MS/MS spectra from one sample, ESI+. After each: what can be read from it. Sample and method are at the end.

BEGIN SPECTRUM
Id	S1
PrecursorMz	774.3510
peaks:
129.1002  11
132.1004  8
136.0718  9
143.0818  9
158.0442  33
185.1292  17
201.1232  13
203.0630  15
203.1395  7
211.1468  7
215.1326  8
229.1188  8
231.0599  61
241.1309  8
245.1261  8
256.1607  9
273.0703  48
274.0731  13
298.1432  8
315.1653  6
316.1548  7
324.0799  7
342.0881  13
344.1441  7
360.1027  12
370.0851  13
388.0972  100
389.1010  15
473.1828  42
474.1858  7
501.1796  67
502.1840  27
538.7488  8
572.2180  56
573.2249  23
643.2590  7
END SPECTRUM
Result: Best ion formula, uncertain: C32H52N7O15+. Estimated probability 0.55. Eluted at 267 s.

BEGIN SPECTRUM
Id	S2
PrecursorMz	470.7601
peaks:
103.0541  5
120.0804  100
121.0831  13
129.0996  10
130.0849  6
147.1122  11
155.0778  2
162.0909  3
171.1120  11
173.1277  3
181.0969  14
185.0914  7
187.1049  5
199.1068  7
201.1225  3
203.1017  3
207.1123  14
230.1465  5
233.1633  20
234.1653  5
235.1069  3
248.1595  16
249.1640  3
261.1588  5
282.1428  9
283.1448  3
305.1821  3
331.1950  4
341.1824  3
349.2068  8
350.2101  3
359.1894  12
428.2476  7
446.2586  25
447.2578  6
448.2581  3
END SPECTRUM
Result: Small ions: 103.0541 C8H7+. Eluted at 252 s.

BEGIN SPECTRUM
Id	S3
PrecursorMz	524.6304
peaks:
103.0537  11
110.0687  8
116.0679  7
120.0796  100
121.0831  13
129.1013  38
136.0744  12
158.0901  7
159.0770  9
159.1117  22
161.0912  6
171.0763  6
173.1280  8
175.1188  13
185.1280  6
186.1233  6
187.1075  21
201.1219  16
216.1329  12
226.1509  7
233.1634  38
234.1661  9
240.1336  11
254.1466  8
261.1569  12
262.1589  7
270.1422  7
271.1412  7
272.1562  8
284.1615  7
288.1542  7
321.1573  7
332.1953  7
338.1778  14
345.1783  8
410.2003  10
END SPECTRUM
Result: Small ions: 103.0537 C8H7+. Eluted at 265 s.

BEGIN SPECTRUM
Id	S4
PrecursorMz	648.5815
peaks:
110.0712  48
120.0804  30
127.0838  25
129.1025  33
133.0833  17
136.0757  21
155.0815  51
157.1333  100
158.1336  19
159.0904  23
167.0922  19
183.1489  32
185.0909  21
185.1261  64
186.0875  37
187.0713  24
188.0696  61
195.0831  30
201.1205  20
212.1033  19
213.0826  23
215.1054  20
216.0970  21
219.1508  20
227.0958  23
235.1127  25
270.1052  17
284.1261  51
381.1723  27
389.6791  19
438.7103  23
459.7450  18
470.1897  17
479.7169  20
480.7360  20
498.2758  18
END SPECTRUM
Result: Small ions: 157.1333 C8H17N2O+, 136.0757 C8H10NO+. Eluted at 254 s.

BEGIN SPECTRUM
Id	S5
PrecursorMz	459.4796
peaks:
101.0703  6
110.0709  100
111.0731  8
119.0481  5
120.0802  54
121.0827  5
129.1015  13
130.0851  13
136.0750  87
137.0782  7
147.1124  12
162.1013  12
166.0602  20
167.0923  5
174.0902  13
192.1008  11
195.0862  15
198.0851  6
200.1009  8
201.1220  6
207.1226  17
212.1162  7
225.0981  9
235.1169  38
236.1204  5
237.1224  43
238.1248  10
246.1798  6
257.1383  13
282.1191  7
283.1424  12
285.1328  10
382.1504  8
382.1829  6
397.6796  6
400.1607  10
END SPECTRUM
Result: Small ions: 101.0703 C4H9N2O+. Eluted at 249 s.

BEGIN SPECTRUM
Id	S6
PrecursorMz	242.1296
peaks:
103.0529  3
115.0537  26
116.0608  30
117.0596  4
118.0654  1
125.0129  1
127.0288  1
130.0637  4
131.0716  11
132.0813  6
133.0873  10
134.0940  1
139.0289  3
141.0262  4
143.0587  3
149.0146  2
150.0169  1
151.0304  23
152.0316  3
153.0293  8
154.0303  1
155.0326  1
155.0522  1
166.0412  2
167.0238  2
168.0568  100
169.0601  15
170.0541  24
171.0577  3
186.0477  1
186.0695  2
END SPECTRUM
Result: [M+H]+ of C13H20ClNO, probably threo-Dihydrobupropion, CC(NC(C)(C)C)C(O)c1cccc(Cl)c1. Likely class: Benzene and substituted derivatives. Estimated probability 0.83. Eluted at 252 s.
Chance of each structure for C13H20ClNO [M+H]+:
  threo-Dihydrobupropion, CC(NC(C)(C)C)C(O)c1cccc(Cl)c1 (0.83)
  other (0.17)

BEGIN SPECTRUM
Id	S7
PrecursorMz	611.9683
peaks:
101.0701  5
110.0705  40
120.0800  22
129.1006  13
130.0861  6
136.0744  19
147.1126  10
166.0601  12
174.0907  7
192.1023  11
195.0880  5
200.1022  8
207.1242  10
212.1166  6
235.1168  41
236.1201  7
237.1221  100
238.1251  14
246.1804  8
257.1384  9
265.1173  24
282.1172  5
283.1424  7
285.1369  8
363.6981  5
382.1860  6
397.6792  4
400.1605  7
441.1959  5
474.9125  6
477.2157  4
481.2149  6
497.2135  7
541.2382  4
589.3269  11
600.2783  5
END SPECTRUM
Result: Small ions: 101.0701 C4H9N2O+. Eluted at 249 s.

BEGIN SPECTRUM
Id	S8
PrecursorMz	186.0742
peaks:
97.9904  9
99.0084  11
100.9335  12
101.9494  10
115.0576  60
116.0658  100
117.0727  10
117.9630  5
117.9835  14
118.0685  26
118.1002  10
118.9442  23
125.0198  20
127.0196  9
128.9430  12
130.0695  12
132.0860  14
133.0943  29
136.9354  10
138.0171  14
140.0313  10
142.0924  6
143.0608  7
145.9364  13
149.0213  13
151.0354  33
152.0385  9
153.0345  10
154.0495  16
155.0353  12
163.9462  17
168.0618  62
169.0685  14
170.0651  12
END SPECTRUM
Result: Losses from the precursor: H2O + NH3 to 151.0354, C2H6O to 140.0313. Eluted at 257 s.

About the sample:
Sample origin: Homo sapiens
MS platform: maXis
Preparation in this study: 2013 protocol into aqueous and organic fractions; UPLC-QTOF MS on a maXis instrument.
Method: aqueous extract, maXis
Material: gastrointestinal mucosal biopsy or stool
Dataset: Human dataset
